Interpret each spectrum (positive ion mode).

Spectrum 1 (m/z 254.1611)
strong (>30%): 98.0608 [C5H8NO+] 125.0711 [C6H9N2O+] 167.1172 [C9H15N2O+ loss of C2H5N3O] 195.1127 [C10H15N2O2+ loss of CH5N3]
medium (5-30%): 106.0522 110.0714 [C5H8N3+] 120.0799 [C8H10N+] 122.0965 [C8H12N+] 126.0710 149.1084 150.0944 153.0641 154.0739 168.1203 193.0998 194.1303 196.1114
weak (<5%): 52.9215
Annotation: [M+H]+ of C11H19N5O2; a weak lead is Verpacamide A, NC(N)=NCCCC1NC(=O)C2CCCN2C1=O or something close to it. Class: Carboxylic acids and derivatives. Estimated probability 0.64. Retention 54 s.
Possible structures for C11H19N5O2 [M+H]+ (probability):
- 0.64 Verpacamide A, NC(N)=NCCCC1NC(=O)C2CCCN2C1=O
- 0.36 not listed

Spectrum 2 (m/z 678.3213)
strong (>30%): 244.1289 304.1039 322.1141 407.2021 417.1874 435.1992 678.3211 [precursor]
medium (5-30%): 185.0911 [C8H13N2O3+] 215.1387 [C10H19N2O3+] 235.0840 245.1314 331.1604 332.1468 357.2126 389.1914 418.1917 436.2012 437.2003
Annotation: Best ion formula, uncertain: C29H44N9O10+. Estimated probability 0.61. Retention 175 s.

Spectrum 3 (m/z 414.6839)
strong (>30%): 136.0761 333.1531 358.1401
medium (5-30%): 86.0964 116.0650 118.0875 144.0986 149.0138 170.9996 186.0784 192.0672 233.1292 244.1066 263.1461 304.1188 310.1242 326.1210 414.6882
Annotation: Fragments with one fitting formula: 136.0761 C8H10NO+, 86.0964 C5H12N+. Retention 250 s.

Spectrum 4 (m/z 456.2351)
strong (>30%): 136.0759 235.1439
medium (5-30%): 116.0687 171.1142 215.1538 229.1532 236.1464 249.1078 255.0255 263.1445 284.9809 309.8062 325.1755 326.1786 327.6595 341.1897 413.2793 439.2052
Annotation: Mass differences fit NH3 to 439.2052. Retention 262 s.

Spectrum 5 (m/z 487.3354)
strong (>30%): 244.1693 [C16H22NO+]
medium (5-30%): 46.9796 101.0601 [C5H9O2+] 128.8764 143.0816 [C6H11N2O2+] 218.9087 222.9657 225.0782 245.1713 257.0395 260.9939 263.9504 288.0571 299.1680 321.9423 337.0391 338.1202 356.9615
Annotation: Best ion formula, uncertain: C32H43N2O2+. This scan alone may not settle the call. Estimated probability 0.65. Retention 330 s.

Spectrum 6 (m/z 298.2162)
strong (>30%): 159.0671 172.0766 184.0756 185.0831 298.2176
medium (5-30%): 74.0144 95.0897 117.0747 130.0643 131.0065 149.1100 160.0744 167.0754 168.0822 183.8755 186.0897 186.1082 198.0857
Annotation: Candidate ion formulas, none certain: C20H28NO+ 0.91. Top candidate: [M+H]+ of C20H27NO. Assuming C20H28NO+: fragment formulas: 186.0897 C12H12NO+, 184.0756 C12H10NO+, 172.0766 C11H10NO+, 160.0744 C10H10NO+, 130.0643 C9H8N+. Retention 422 s.

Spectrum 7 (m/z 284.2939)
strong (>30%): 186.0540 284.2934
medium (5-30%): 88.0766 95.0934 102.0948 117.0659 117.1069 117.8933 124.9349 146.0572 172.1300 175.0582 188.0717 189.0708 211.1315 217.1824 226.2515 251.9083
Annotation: Best ion formula, uncertain: C18H38NO+. Much of the strong signal is not assigned to this ion. Retention 553 s.

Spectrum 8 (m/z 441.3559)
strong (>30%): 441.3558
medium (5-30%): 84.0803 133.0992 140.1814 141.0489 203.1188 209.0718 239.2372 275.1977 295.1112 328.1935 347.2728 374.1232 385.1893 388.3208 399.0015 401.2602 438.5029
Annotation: Fragments with one fitting formula: 84.0803 C5H10N+. Retention 565 s.

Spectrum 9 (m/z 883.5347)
strong (>30%): 883.5276 [precursor]
medium (5-30%): 87.0442 [C4H7O2+] 117.0918 [C6H13O2+] 162.0783 224.1277 233.1722 [C12H25O4+] 273.0512 471.1028 471.2268 473.1091 504.0415 527.2874 [C27H43O10+] 549.3527 579.5362 [C37H71O4+] 582.2508 605.5229 686.4590 881.7688
Annotation: Best ion formula, uncertain: C45H81NaO13P+. Another ion of the same compound would help confirm this. Estimated probability 0.50. Retention 570 s.

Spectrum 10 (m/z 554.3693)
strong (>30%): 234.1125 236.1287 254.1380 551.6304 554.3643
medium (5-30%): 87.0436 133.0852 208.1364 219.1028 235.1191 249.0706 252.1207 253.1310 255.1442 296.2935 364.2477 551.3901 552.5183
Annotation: Fragments with one fitting formula: 87.0436 C4H7O2+. Candidate ion formulas, none certain: C30H52NO8+ 0.25. Retention 583 s.

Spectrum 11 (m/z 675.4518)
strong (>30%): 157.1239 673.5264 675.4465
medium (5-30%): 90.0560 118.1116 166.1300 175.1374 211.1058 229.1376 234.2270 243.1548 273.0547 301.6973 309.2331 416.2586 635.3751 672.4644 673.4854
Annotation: Fragments with one fitting formula: 90.0560 C3H8NO2+. Retention 620 s.

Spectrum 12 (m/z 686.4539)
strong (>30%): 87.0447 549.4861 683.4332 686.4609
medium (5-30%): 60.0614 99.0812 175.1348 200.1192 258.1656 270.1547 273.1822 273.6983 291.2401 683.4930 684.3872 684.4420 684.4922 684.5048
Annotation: Fragments with one fitting formula: 99.0812 C6H11O+, 87.0447 C4H7O2+. Retention 632 s.

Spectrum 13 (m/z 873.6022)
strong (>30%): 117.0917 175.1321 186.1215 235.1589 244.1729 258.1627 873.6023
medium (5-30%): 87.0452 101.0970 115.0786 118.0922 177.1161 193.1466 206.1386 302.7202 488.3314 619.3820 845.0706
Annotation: Fragments with one fitting formula: 117.0917 C6H13O2+, 101.0970 C6H13O+. Retention 661 s.

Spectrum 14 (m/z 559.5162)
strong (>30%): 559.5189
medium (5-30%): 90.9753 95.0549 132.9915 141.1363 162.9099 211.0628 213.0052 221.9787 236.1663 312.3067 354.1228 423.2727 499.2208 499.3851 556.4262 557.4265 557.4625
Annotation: Best ion formula, uncertain: C34H68N2NaO2+. Another ion of the same compound would help confirm this. Much of the strong signal is not assigned to this ion. Retention 676 s.

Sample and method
Organism: Pseudomonas aeruginosa
Instrument: maXis
Preparation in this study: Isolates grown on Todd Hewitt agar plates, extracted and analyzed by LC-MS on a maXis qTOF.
Sample: medium: Todd Hewitt agar; material: clinical isolate from cystic fibrosis patient
Project: CF Strains Todd Hewitt Agar
Tags: Cystic fibrosis, bacterial isolates
MassIVE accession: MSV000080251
